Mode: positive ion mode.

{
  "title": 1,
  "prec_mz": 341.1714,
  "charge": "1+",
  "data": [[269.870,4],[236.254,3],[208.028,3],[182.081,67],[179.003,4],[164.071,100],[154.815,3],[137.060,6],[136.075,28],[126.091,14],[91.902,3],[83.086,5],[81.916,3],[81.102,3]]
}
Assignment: Candidate ion formulas, none certain: C16H25N2O6+ (69% of fragment height). Top candidate: [M+H]+ of C16H24N2O6. Under C16H25N2O6+: main product ions: 182.081 C9H12NO3+, 164.071 C9H10NO2+, 137.060 C8H9O2+, 136.075 C8H10NO+, 126.091 C7H12NO+, 83.086 C6H11+. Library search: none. Eluted at 105 s.

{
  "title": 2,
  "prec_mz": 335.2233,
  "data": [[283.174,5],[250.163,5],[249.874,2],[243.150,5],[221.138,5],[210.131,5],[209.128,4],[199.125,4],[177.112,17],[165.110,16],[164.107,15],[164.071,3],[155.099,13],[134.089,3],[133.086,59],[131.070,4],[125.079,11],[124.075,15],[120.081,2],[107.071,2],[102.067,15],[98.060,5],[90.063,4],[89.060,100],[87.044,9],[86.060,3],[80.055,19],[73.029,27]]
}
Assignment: Ion C20H31O4+, likely [M+H]+ of C20H30O4; structure open. Confidence 0.74. Eluted at 104 s.
Structure candidates for C20H30O4 [M+H]+, most likely first: Prostaglandin J2, CCCCCC(O)C=CC1C(=O)C=CC1CC=CCCCC(=O)O: 0.27; none of these: 0.73
Peak formulas, by exact mass: 73.029 = C3H5O2+; 87.044 = C4H7O2+

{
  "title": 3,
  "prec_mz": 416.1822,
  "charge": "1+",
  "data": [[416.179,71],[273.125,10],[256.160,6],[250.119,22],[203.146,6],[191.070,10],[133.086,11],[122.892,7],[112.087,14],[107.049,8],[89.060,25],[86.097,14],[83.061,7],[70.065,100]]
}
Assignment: Candidate ion formulas, none certain: C21H26N3O6+ (79% of fragment height). Top candidate: [M+H]+ of C21H25N3O6. Under C21H26N3O6+: assigned ions: 250.119 C12H16N3O3+, 191.070 C11H11O3+, 112.087 C5H10N3+, 107.049 C7H7O+, 86.097 C5H12N+, 83.061 C4H7N2+, 70.065 C4H8N+. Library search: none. Eluted at 104 s.

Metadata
Listed for the study as a whole: Homo sapiens, Solanum lycopersicum
Acquired on: Q Exactive
Study design: Benchmark dataset of mixtures of four extracts (human serum reference material, two human fecal samples, tomato seedling) combined at defined ratios. Runs were acquired on a Q Exactive under three chromatographic conditions to test ordination methods on gradients of sample proportions.
Sample metadata: method: C18-polar chromatography, positive mode, Q Exactive; material: mixture of extracts; group: mixture percent fecal 1_fecal 2_tomato_serum: 50_50_0_0; extract: 70/30 methanol/water, SPE
Data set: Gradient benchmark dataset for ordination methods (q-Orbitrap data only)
